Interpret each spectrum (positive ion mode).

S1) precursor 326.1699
283.170:11
251.121:5
250.118:39 C12H16N3O3+ (C3H8O2 lost)
233.096:7
211.090:9
210.087:68 C9H12N3O3+ (C6H12O2 lost)
209.092:7 C10H13N2O3+ (C5H11NO2 lost)
207.116:14
194.064:5
193.082:12
193.064:52 C12H7N3+•
192.077:100 C9H10N3O2+ (C6H14O3 lost)
191.084:5
189.103:4
175.050:21 C9H7N2O2+ (C6H17NO3 lost)
167.081:20 C8H11N2O2+ (C7H13NO3 lost)
151.086:24 C8H11N2O+ (C7H13NO4 lost)
151.034:4 C3H7N2O5+ (C12H17N lost)
150.075:5
149.071:37 C8H9N2O+ (C7H15NO4 lost)
147.057:3
135.103:5
133.088:6
123.093:7
121.078:3
117.091:8 C6H13O2+
106.066:4 C7H8N+
89.060:10 C4H9O2+
Ion formula probably C15H24N3O5+. Retention time: 166 s.

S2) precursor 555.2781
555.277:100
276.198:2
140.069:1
The ion is C23H48KO12+. This ion alone may not settle the call. Retention time: 167 s.

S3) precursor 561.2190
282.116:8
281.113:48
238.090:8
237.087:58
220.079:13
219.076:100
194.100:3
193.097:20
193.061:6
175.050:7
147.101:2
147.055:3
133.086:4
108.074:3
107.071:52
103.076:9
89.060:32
Small ions: 107.071 C4H11O3+, 89.060 C4H9O2+. Retention time: 169 s.

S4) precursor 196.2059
196.206:100 precursor
115.131:2
114.128:21 C7H16N+ (*N(C)C1CCCCC1)
83.086:6 C6H11+ (*C1CCCCC1)
Likely N,N-Dicyclohexylmethylamine, CN(C1CCCCC1)C1CCCCC1 (C13H25N, [M+H]+). Class: Organonitrogen compounds. Retention time: 172 s.
Ranked candidates for C13H25N [M+H]+: N,N-Dicyclohexylmethylamine, CN(C1CCCCC1)C1CCCCC1 88%; N-hept-6-enylcyclohexanamine, C=CCCCCCNC1CCCCC1 5%; something else 7%

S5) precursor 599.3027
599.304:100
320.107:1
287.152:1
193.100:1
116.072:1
Ion formula probably C25H52KO13+. This ion alone may not settle the call. Retention time: 171 s.

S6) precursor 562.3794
562.379:37 precursor
518.336:5
517.321:16 C23H49O12+ (C2H7N lost)
447.354:3
282.116:6
281.113:8
238.090:11
237.087:11
221.142:5
220.079:14
219.076:20
194.103:4
193.100:9
191.130:3
177.112:28 C8H17O4+
148.107:4
147.101:48 C7H15O3+
134.091:4
133.086:74
131.072:4
117.093:5
107.071:15 C4H11O3+
104.080:5
103.076:100 C5H11O2+
90.064:6
89.060:95 C4H9O2+
87.045:10 C4H7O2+
Ion formula probably C25H56NO12+. Retention time: 165 s.

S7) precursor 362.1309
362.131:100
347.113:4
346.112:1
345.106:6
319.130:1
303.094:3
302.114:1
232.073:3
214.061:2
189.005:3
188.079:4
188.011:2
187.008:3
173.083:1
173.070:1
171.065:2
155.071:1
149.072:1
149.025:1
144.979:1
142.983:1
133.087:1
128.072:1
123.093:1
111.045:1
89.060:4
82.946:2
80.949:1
Losses from the precursor: NH3 to 345.106. Small ions: 128.072 C6H10NO2+, 123.093 C7H11N2+, 111.045 C6H7O2+, 89.060 C4H9O2+. Retention time: 171 s.

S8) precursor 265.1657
265.166:100 precursor
249.169:1
249.143:11
248.139:60 C13H18N3O2+ (NH3 lost)
220.107:2
205.133:3 C12H17N2O+ (CH4N2O lost)
193.081:1
192.077:9 C9H10N3O2+ (C4H11N lost)
175.050:5
149.071:7 C8H9N2O+ (C5H12N2O lost)
147.101:3
133.086:2
129.091:3 C7H13O2+ (C6H8N4 lost)
103.076:22 C5H11O2+ (C8H10N4 lost)
101.079:4
100.076:66 C5H10NO+ (C8H11N3O lost)
89.060:4
87.044:5 C4H7O2+ (C9H14N4 lost)
85.065:2
75.100:35
Ion C13H21N4O2+, likely [M+H]+ of C13H20N4O2; structure open. Retention time: 170 s.

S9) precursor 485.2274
485.227:100 precursor
364.146:3
363.143:11 C18H20N4NaO3+ (C7H10N2 lost)
362.121:1 C17H17N5NaO3+ (C8H13N lost)
338.173:1 C19H25NNaO3+ (C6H5N5 lost)
337.163:3 C17H22N4NaO2+ (C8H8N2O lost)
320.120:2
319.116:11 C16H16N4NaO2+ (C9H14N2O lost)
319.081:1
294.145:1
293.137:3
189.100:1
103.076:1 C5H11O2+
101.060:1 C5H9O2+
89.061:1
Ion C25H30N6NaO3+, likely [M+Na]+ of C25H30N6O3; structure open. Retention time: 170 s.

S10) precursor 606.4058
606.405:39 precursor
562.360:3
561.346:11 C25H53O13+ (C2H7N lost)
447.354:2
283.178:2
221.138:5 C10H21O5+
193.100:4 C15H13+
191.130:2
178.118:3
177.112:23 C8H17O4+
175.096:4
148.107:4
147.101:47 C7H15O3+
134.091:6
133.086:73
131.070:6 C6H11O3+
117.092:4 C6H13O2+
104.080:5
103.076:100 C5H11O2+
101.061:2
90.064:4
89.060:87 C4H9O2+
87.045:13 C4H7O2+
Ion C27H60NO13+, likely [M+NH4]+ of C27H56O13; structure open. Retention time: 172 s.
Ranked candidates for C27H56O13 [M+NH4]+: CCOCCOCCOCCOCCOCCOCCOCCOCCOCCOCCOCCOCCOC 40%; CCCOCCOCCOCCOCCOCCOCCOCCOCCOCCOCCOCCOCCO 6%; something else 54%

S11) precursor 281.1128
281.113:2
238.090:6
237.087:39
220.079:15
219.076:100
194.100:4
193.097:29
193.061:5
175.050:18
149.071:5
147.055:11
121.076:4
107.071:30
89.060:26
Candidate ion formulas, none certain: C13H17N2O5+ (80% of fragment height). The first would be C13H16N2O5 as [M+H]+. Assuming C13H17N2O5+: peaks explained: 237.087 C11H13N2O4+, 219.076 C11H11N2O3+, 193.097 C10H13N2O2+, 193.061 C9H9N2O3+, 175.050 C9H7N2O2+, 149.071 C8H9N2O+, 147.055 C8H7N2O+, 107.071 C4H11O3+, 89.060 C4H9O2+. Retention time: 166 s.

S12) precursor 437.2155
437.216:100 precursor
338.130:16
337.127:63 C16H18N4NaO3+ (C6H12O lost)
337.089:3 C15H14N4NaO4+ (C7H16 lost)
319.121:2
315.079:1
303.095:4
294.146:3
293.137:15 C15H18N4NaO+ (C7H12O3 lost)
193.099:2
155.072:4
140.069:2
123.093:2
Ion C22H30N4NaO4+, likely [M+Na]+ of C22H30N4O4; structure open. Retention time: 166 s.

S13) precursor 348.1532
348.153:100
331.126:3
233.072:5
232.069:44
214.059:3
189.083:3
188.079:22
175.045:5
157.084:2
Candidate ion formulas, none certain: C15H23N3NaO5+ (83% of fragment height). Retention time: 166 s.

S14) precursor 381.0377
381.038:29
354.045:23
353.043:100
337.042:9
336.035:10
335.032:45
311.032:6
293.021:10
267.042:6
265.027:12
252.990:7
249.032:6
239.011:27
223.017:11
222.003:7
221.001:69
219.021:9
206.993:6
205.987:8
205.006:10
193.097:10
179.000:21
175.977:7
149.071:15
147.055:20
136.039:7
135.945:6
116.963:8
Reads as metal adduct ion. Retention time: 169 s.

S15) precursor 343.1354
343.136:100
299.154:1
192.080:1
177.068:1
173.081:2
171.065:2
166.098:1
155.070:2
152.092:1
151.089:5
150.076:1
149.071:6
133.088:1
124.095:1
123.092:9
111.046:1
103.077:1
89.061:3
Small ions: 123.092 C7H11N2+, 111.046 C6H7O2+. Retention time: 175 s.

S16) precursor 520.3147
485.278:2
235.099:9 C10H19O4S+
192.075:2
191.073:17 C8H15O3S+
189.094:3
179.073:5 C7H15O3S+
165.058:5
148.105:2
148.049:3
147.101:26 C7H15O3+
147.047:37 C6H11O2S+
145.068:3
135.047:5 C5H11O2S+
133.086:4
121.032:5 C4H9O2S+
117.091:3
115.075:2
109.032:2
104.079:6
103.076:100 C5H11O2+
95.016:12 C2H7O2S+
89.060:6 C4H9O2+
87.044:3
77.006:3
Ion formula probably C22H50NO10S+. Retention time: 175 s.

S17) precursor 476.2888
441.251:4
315.145:4
254.100:4
235.099:9 C10H19O4S+
212.201:9 C13H26NO+
192.076:3
191.073:16 C8H15O3S+
179.073:6 C7H15O3S+
167.081:5
165.057:4
155.070:3
149.071:4
148.105:3
148.048:3
147.101:36 C7H15O3+
147.047:32 C6H11O2S+
135.047:7 C5H11O2S+
133.086:3
123.092:7
121.032:5 C4H9O2S+
115.075:3
109.032:3
104.079:6
103.076:100 C5H11O2+
95.016:11 C2H7O2S+
89.060:5 C4H9O2+
87.045:3
77.006:3
Ion formula probably C20H46NO9S+. Retention time: 171 s.

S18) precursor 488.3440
488.343:41 precursor
473.304:5
341.216:7 C15H33O8+ (C7H17NO2 lost)
255.136:3
193.100:26
177.112:9 C8H17O4+
149.071:10
147.101:42 C7H15O3+
133.088:27
131.072:3
123.093:4
117.092:2
104.080:3
103.076:100 C5H11O2+
101.061:5
89.060:40 C4H9O2+
87.045:10 C4H7O2+
Ion formula probably C22H50NO10+. Class: Organooxygen compounds. A better scan would help confirm this. Retention time: 175 s.

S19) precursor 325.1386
325.136:6
281.112:3
254.053:2
251.102:4
238.090:14
237.087:100 C11H13N2O4+ (C4H8O2 lost)
220.079:13
219.076:90 C11H11N2O3+ (C4H10O3 lost)
194.101:7
193.097:52 C10H13N2O2+ (C5H8O4 lost)
193.061:5 C9H9N2O3+ (C6H12O3 lost)
191.081:2
175.086:3
175.050:11 C9H7N2O2+ (C6H14O4 lost)
151.097:22 C6H15O4+ (C9H6N2O2 lost)
151.086:4
151.034:17 C3H7N2O5+ (C12H14O lost)
149.071:10 C8H9N2O+ (C7H12O5 lost)
149.019:4
147.055:6 C8H7N2O+ (C7H14O5 lost)
133.086:7
124.076:3
121.076:4
107.070:4
103.076:2
89.060:26 C4H9O2+
Ion formula probably C15H21N2O6+. This spectrum alone may not be enough to confirm it. Retention time: 172 s.
Ranked candidates for C15H20N2O6 [M+H]+: Quinoxalinedione + 2Methyl +, Cc1cc2[nH]c(=O)c(=O)n(CC(O)C(O)C(O)CO)c2cc1C 40%; something else 60%

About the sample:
Source: Homo sapiens
Mass spectrometer: Q Exactive
Preparation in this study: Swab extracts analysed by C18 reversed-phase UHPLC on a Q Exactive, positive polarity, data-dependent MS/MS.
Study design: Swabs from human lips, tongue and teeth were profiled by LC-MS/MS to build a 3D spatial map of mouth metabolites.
Method: C18 RP-UHPLC, Q Exactive, positive mode
Material: mouth swab
Dataset: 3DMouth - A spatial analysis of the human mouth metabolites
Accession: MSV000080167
